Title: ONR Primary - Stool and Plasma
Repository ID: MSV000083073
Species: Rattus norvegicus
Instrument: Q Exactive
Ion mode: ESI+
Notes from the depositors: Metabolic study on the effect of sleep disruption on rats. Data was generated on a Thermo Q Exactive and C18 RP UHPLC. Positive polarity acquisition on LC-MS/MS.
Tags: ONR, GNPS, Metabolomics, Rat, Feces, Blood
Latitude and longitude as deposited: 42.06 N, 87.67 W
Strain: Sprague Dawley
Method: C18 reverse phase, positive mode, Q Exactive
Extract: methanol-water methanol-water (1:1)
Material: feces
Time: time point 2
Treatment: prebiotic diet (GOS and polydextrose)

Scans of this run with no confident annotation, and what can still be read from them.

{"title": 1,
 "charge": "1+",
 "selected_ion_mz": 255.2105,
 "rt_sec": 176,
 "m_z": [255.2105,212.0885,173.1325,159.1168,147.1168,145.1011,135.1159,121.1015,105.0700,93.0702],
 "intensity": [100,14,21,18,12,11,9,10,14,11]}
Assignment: Best ion formula, uncertain: C19H27+. Estimated probability 0.81.
Peak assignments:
255.2105: C19H27+ (precursor)
173.1325: C13H17+ loss of C6H10
159.1168: C12H15+ loss of C7H12
147.1168: C11H15+
145.1011: C11H13+
121.1015: C9H13+
105.0700: C8H9+
93.0702: C7H9+

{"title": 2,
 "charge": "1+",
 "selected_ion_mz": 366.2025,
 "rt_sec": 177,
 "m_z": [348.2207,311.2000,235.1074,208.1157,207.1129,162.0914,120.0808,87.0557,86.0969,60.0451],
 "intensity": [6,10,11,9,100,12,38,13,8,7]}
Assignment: C18H28N3O5+; most likely C18H27N3O5 as [M+H]+. No structure assigned. Likely class: Polypeptides. Estimated probability 0.97.
Ranked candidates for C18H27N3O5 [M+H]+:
0.20 Ser-Phe-Leu, CC(C)CC(NC(=O)C(Cc1ccccc1)NC(=O)C(N)CO)C(=O)O
0.14 Ser-Phe-Ile, CCC(C)C(NC(=O)C(Cc1ccccc1)NC(=O)C(N)CO)C(=O)O
0.66 none of these
Peak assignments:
235.1074: C12H15N2O3+
207.1129: C11H15N2O2+
162.0914: C10H12NO+
120.0808: C8H10N+
87.0557: C3H7N2O+
86.0969: C5H12N+
60.0451: C2H6NO+

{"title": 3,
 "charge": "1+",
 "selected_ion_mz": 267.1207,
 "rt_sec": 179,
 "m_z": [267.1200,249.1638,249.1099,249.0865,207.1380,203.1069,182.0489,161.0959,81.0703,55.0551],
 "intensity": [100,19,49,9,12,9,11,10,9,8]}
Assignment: Best ion formula, uncertain: C12H20NaO5+. This ion alone may not settle the call. Estimated probability 0.84.
Peak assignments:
267.1200: C12H20NaO5+ (precursor)
249.1099: C12H18NaO4+ loss of H2O
161.0959: C11H13O+
81.0703: C6H9+
55.0551: C4H7+

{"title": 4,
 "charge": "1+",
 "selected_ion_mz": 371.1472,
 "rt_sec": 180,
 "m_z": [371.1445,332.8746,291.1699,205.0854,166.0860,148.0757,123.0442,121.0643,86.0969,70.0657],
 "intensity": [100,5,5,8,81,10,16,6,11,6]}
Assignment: By mass alone: 123.0442 C7H7O2+, 86.0969 C5H12N+, 70.0657 C4H8N+.

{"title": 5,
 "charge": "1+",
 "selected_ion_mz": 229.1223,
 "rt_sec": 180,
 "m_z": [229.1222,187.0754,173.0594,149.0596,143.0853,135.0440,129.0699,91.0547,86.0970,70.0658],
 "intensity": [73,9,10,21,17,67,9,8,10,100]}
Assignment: By mass alone: 143.0853 C11H11+, 129.0699 C10H9+, 91.0547 C7H7+, 86.0970 C5H12N+, 70.0658 C4H8N+.

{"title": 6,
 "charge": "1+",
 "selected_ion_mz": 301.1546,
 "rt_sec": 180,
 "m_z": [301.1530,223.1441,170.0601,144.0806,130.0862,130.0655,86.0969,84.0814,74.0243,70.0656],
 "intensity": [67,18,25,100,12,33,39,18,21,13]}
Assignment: Formula candidates: C17H21N2O3+ (score 0.76, explains 89%). If right, neutral C17H20N2O3, [M+H]+. Assuming C17H21N2O3+: fragment formulas: 170.0601 C11H8NO+, 144.0806 C10H10N+, 130.0862 C6H12NO2+, 130.0655 C9H8N+, 86.0969 C5H12N+, 84.0814 C5H10N+, 74.0243 C2H4NO2+, 70.0656 C4H8N+.

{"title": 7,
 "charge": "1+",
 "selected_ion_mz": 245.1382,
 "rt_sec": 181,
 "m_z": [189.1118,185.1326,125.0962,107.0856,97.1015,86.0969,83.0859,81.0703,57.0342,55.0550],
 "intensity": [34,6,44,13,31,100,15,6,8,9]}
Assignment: Precursor loses C6H10O5 to 83.0859. By mass alone: 125.0962 C8H13O+, 107.0856 C8H11+, 97.1015 C7H13+, 86.0969 C5H12N+, 83.0859 C6H11+, 81.0703 C6H9+.

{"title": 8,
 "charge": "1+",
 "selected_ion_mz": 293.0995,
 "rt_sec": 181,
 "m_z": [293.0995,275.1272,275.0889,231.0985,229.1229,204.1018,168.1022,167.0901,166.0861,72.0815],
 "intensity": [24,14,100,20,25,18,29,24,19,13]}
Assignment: C13H18NaO6+; most likely C13H18O6 as [M+Na]+. No structure assigned.

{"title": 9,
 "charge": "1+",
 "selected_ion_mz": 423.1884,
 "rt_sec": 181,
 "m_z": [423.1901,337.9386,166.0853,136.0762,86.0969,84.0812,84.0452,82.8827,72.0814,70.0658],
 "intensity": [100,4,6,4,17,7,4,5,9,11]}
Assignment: C22H28N2NaO5+; most likely C22H28N2O5 as [M+Na]+. No structure assigned. This ion alone may not settle the call. Estimated probability 0.82.
Peak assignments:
423.1901: C22H28N2NaO5+ (precursor)
136.0762: C8H10NO+
86.0969: C5H12N+
84.0812: C5H10N+
84.0452: C4H6NO+
72.0814: C4H10N+
70.0658: C4H8N+

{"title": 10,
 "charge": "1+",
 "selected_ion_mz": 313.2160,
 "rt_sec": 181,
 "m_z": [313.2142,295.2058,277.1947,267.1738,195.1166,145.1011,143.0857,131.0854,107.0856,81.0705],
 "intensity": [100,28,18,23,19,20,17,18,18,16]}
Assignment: Precursor loses H2O to 295.2058, 2 H2O to 277.1947, C2H6O to 267.1738. By mass alone: 145.1011 C11H13+, 143.0857 C11H11+, 131.0854 C10H11+, 107.0856 C8H11+, 81.0705 C6H9+.

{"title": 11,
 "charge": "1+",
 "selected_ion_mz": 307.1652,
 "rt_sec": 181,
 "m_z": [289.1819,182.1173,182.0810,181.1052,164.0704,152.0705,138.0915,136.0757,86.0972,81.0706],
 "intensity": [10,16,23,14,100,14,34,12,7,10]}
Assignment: Best ion formula, uncertain: C16H23N2O4+. Estimated probability 0.59.
Peak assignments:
182.1173: C10H16NO2+
182.0810: C9H12NO3+
164.0704: C9H10NO2+
152.0705: C8H10NO2+
138.0915: C8H12NO+
136.0757: C8H10NO+
86.0972: C5H12N+
81.0706: C6H9+

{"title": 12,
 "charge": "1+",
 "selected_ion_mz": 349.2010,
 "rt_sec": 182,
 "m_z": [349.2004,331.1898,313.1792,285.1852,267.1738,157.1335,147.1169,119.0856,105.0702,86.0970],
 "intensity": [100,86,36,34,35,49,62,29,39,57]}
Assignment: Precursor loses H2O to 331.1898, 2 H2O to 313.1792, CH2O2 + H2O to 285.1852. By mass alone: 157.1335 C8H17N2O+, 147.1169 C11H15+, 119.0856 C9H11+, 105.0702 C8H9+, 86.0970 C5H12N+.

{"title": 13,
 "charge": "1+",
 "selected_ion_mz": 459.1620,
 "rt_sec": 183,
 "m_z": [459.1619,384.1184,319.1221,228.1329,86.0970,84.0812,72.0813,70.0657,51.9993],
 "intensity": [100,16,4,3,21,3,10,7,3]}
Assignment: By mass alone: 86.0970 C5H12N+, 84.0812 C5H10N+, 72.0813 C4H10N+, 70.0657 C4H8N+.

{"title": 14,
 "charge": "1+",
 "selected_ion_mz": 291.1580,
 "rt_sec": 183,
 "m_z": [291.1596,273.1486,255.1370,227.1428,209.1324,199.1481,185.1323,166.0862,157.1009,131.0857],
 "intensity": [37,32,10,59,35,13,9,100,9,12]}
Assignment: Best ion formula, uncertain: C17H23O4+. Estimated probability 0.80.
Peak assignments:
291.1596: C17H23O4+ (precursor)
273.1486: C17H21O3+ loss of H2O
227.1428: C16H19O+ loss of CH2O2 + H2O
209.1324: C16H17+ loss of CH6O4
199.1481: C15H19+ loss of C2H4O4
185.1323: C14H17+
157.1009: C12H13+
131.0857: C10H11+

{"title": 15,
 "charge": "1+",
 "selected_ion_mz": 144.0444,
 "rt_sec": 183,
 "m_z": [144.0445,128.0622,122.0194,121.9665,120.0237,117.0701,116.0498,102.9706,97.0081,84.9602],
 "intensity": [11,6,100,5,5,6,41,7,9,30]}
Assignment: Best ion formula, uncertain: C9H6NO+. This scan alone may not settle the call. Some main peaks are unassigned, so the spectrum may be mixed.

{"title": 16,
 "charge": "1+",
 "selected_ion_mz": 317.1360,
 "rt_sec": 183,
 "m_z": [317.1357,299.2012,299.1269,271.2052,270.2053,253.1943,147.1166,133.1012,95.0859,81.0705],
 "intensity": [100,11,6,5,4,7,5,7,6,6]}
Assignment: Precursor loses H2O to 299.1269. By mass alone: 147.1166 C11H15+, 133.1012 C10H13+, 95.0859 C7H11+, 81.0705 C6H9+.

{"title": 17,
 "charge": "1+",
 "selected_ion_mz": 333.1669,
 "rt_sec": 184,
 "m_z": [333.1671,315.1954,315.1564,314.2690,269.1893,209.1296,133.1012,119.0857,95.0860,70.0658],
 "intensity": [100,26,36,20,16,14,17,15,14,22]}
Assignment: Precursor loses H2O to 315.1564. By mass alone: 133.1012 C10H13+, 119.0857 C9H11+, 95.0860 C7H11+.

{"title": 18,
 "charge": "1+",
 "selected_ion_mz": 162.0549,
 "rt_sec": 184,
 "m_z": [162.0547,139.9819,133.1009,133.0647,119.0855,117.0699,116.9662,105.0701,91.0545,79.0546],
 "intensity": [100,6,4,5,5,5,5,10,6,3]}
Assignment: Best ion formula, uncertain: C9H8NO2+.

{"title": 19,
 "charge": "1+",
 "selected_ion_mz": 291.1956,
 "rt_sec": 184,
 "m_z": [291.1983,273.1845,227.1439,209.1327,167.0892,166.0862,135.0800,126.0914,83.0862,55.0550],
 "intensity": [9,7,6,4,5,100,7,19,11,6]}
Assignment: Best ion formula, uncertain: C18H27O3+. This scan alone may not settle the call. Some main peaks are unassigned, so the spectrum may be mixed.

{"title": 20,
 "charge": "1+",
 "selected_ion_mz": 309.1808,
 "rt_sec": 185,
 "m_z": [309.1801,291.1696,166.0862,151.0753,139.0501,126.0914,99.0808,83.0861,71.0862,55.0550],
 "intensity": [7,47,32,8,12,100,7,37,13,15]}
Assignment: C16H25N2O4+; most likely C16H24N2O4 as [M+H]+. No structure assigned. Likely class: Carboxylic acids and derivatives. This scan alone may not settle the call. Estimated probability 0.82.
Peak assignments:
309.1801: C16H25N2O4+ (precursor)
291.1696: C16H23N2O3+ loss of H2O
166.0862: C9H12NO2+
151.0753: C9H11O2+
139.0501: C6H7N2O2+
126.0914: C7H12NO+
99.0808: C6H11O+
83.0861: C6H11+
71.0862: C5H11+
55.0550: C4H7+

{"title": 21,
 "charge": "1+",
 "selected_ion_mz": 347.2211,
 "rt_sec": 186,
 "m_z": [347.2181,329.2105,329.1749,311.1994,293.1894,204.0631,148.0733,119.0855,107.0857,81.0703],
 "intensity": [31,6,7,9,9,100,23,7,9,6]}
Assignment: The ion is C21H31O4+.

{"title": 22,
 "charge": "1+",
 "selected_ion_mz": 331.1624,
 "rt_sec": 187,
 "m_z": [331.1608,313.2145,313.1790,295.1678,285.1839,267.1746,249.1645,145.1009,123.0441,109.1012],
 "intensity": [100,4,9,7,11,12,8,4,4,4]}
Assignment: By mass alone: 145.1009 C11H13+, 123.0441 C7H7O2+, 109.1012 C8H13+.

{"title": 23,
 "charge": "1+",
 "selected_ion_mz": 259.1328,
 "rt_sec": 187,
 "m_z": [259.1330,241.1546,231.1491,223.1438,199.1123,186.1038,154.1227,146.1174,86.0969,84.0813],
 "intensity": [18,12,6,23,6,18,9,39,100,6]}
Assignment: By mass alone: 154.1227 C9H16NO+, 86.0969 C5H12N+, 84.0813 C5H10N+.

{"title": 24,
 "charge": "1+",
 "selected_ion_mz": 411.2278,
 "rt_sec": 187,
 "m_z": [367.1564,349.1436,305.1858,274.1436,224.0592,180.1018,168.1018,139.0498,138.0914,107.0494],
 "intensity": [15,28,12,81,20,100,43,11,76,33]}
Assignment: C24H31N2O4+; most likely C24H30N2O4 as [M+H]+. No structure assigned. This scan alone may not settle the call. Estimated probability 0.83.
Peak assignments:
305.1858: C17H25N2O3+
274.1436: C16H20NO3+
224.0592: C13H8N2O2+•
180.1018: C10H14NO2+
168.1018: C9H14NO2+
139.0498: C6H7N2O2+
138.0914: C8H12NO+
107.0494: C7H7O+

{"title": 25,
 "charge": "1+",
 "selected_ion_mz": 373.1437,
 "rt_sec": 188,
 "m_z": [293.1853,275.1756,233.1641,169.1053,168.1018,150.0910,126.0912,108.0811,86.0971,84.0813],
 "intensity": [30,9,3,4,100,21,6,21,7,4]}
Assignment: By mass alone: 126.0912 C7H12NO+, 108.0811 C7H10N+, 86.0971 C5H12N+.

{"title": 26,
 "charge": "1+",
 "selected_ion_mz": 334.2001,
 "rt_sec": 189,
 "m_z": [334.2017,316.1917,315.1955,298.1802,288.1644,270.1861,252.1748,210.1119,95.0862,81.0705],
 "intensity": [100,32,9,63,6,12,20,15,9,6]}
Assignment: C19H28NO4+; most likely C19H27NO4 as [M+H]+. No structure assigned. Estimated probability 0.77.
Ranked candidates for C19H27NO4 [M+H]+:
0.31 Drotebanol, COc1ccc2c(c1OC)C13CCN(C)C(C2)C1(O)CCC(O)C3
0.69 none of these
Peak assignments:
334.2017: C19H28NO4+ (precursor)
316.1917: C19H26NO3+ loss of H2O
298.1802: C19H24NO2+ loss of 2 H2O
270.1861: C18H24NO+ loss of CH2O2 + H2O
252.1748: C18H22N+ loss of CH6O4
210.1119: C11H16NO3+
95.0862: C7H11+
81.0705: C6H9+

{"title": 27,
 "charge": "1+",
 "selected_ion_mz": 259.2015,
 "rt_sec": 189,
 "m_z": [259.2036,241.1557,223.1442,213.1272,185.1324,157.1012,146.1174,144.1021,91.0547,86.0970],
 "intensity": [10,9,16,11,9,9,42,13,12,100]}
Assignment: Best ion formula, uncertain: C13H27N2O3+. Likely class: Carboxylic acids and derivatives. Estimated probability 0.55.
Peak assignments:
259.2036: C13H27N2O3+ (precursor)
146.1174: C7H16NO2+
144.1021: C7H14NO2+
91.0547: C7H7+
86.0970: C5H12N+

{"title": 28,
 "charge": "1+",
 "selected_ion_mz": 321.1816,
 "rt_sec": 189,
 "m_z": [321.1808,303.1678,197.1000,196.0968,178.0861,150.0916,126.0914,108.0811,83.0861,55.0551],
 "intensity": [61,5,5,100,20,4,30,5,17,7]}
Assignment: Best ion formula, uncertain: C17H25N2O4+. Estimated probability 0.81.
Peak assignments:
321.1808: C17H25N2O4+ (precursor)
196.0968: C10H14NO3+
178.0861: C10H12NO2+
126.0914: C7H12NO+
108.0811: C7H10N+
83.0861: C6H11+
55.0551: C4H7+

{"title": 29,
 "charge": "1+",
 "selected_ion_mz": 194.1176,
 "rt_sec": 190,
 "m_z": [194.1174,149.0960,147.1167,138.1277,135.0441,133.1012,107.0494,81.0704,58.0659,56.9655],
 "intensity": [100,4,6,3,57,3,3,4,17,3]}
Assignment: [M]+ of C11H16NO2; best candidate, uncertain: (4-carboxyphenyl)methyl-trimethylazanium, C[N+](C)(C)Cc1ccc(C(=O)O)cc1. Estimated probability 0.54.
Ranked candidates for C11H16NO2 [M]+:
0.54 (4-carboxyphenyl)methyl-trimethylazanium, C[N+](C)(C)Cc1ccc(C(=O)O)cc1
0.06 (3-carboxyphenyl)methyl-trimethylazanium, C[N+](C)(C)Cc1cccc(C(=O)O)c1
0.40 none of these
Peak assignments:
194.1174: C11H16NO2+ (precursor)
149.0960: C10H13O+ loss of CH3NO
138.1277: C9H16N+ loss of C2O2
135.0441: C8H7O2+ loss of C3H9N
133.1012: C10H13+ loss of CH3NO2
107.0494: C7H7O+ loss of C4H9NO
81.0704: C6H9+
58.0659: C3H8N+

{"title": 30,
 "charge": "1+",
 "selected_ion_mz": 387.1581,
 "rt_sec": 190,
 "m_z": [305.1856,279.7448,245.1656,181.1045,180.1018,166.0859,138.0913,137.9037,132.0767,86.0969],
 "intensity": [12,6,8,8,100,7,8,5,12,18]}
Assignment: Best ion formula, uncertain: C17H27N2O6S+. This scan alone may not settle the call. Estimated probability 0.75.
Ranked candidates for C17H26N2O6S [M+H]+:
0.15 Cc1ccc(S(=O)(=O)NCC2OC(CO)C(O)C2N2CCOCC2)cc1
0.85 none of these
Peak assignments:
305.1856: C17H25N2O3+ loss of H2O3S
245.1656: C15H21N2O+
180.1018: C10H14NO2+
166.0859: C9H12NO2+
138.0913: C8H12NO+
86.0969: C5H12N+
